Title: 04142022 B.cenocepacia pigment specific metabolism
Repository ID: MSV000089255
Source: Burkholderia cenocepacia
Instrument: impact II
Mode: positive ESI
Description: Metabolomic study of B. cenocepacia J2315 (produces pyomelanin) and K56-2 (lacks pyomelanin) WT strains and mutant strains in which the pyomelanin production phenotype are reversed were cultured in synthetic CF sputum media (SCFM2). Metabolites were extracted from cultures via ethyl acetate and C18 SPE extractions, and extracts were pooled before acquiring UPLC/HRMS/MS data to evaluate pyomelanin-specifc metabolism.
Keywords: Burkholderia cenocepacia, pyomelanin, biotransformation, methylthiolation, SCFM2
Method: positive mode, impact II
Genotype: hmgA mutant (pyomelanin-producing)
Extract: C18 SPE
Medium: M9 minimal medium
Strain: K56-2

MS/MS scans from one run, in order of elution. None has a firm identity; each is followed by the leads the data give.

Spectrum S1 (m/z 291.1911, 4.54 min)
116.0702  1000 C5H10NO2+
110.0710  907
291.1907  752 precursor
131.0812  724 C5H11N2O2+
70.0651  606 C4H8N+
86.0599  397 C4H8NO+
114.0547  367 C5H8NO2+
149.0919  271 C5H13N2O3+
273.1795  252 C13H25N2O4+ (loss of H2O)
111.0738  220
251.1489  190
223.1545  176 C10H23O5+ (loss of C3H4N2)
86.0962  176 C5H12N+
117.0736  161
252.1535  123
85.0757  106 C4H9N2+
224.1583  102
178.1347  96
ID: Best ion formula, uncertain: C13H27N2O5+.

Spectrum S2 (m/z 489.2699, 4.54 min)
489.2694  1000 precursor
229.1540  978 C11H21N2O3+
70.0649  781 C4H8N+
136.0751  632 C8H10NO+
233.1276  383 C13H17N2O2+
116.0704  261 C5H10NO2+
183.1489  258 C10H19N2O+
279.1329  215 C14H19N2O4+
374.2067  173 C20H28N3O4+
211.1431  169 C11H19N2O2+
86.0962  167 C5H12N+
263.1388  107 C14H19N2O3+
98.0594  70 C5H8NO+
376.1867  66 C19H26N3O5+
261.1223  62 C14H17N2O3+
126.0549  58 C6H8NO2+
235.1421  53
230.1568  47
ID: Tentatively CC(C)CC(N)C(=O)N1CCCC1C(=O)NC(Cc1ccc(O)cc1)C(=O)N1CCCC1C(=O)O or a related isomer (C25H36N4O6, [M+H]+).
Ranked candidates for C25H36N4O6 [M+H]+: CC(C)CC(N)C(=O)N1CCCC1C(=O)NC(Cc1ccc(O)cc1)C(=O)N1CCCC1C(=O)O: 11% | other: 89%

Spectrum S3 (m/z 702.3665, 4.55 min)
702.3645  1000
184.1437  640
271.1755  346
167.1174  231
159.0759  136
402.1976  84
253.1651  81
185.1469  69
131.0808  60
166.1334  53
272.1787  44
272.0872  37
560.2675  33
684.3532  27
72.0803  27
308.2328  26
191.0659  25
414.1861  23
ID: Small ions: 166.1334 C9H16N3+, 159.0759 C6H11N2O3+, 131.0808 C5H11N2O2+.

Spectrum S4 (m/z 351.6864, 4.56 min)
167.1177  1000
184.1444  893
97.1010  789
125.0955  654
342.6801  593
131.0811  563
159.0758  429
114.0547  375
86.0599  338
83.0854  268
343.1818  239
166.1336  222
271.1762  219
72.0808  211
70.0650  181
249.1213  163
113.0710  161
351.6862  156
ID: Small ions: 131.0811 C5H11N2O2+, 114.0547 C5H8NO2+, 113.0710 C5H9N2O+, 97.1010 C7H13+, 86.0599 C4H8NO+, 83.0854 C6H11+, 72.0808 C4H10N+, 70.0650 C4H8N+.

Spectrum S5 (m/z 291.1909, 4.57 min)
116.0704  1000 C5H10NO2+
110.0710  998
291.1907  746 precursor
131.0811  676 C5H11N2O2+
70.0649  602 C4H8N+
114.0546  390 C5H8NO2+
86.0596  306 C4H8NO+
111.0737  225
273.1803  223 C13H25N2O4+ (loss of H2O)
149.0918  194 C5H13N2O3+
223.1542  185 C10H23O5+ (loss of C3H4N2)
251.1499  183
117.0736  183
178.1333  145
252.1534  131
86.0954  112 C5H12N+
224.1577  98
85.0756  94 C4H9N2+
ID: Best ion formula, uncertain: C13H27N2O5+.
Ranked candidates for C13H26N2O5 [M+H]+: CCCCCC(O)CC(=O)N(O)CCCC(N)C(=O)O (in silico): 15% | other: 85%

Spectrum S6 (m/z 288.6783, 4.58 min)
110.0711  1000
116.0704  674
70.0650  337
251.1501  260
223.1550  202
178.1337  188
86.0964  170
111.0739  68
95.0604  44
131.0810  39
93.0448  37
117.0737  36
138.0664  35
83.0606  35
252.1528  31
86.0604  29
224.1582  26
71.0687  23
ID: Small ions: 86.0964 C5H12N+, 70.0650 C4H8N+.

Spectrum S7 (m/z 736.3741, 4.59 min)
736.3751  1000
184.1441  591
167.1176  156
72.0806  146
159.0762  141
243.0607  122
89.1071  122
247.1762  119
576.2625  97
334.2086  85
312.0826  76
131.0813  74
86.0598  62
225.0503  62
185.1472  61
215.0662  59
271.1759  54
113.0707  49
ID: Small ions: 159.0762 C6H11N2O3+, 131.0813 C5H11N2O2+, 113.0707 C5H9N2O+, 89.1071 C4H13N2+, 86.0598 C4H8NO+, 72.0806 C4H10N+.

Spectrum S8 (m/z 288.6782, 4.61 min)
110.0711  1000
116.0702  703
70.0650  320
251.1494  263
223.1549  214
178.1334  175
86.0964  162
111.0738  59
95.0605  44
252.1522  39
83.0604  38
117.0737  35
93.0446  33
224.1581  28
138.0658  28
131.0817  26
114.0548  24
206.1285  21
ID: Small ions: 86.0964 C5H12N+, 70.0650 C4H8N+.
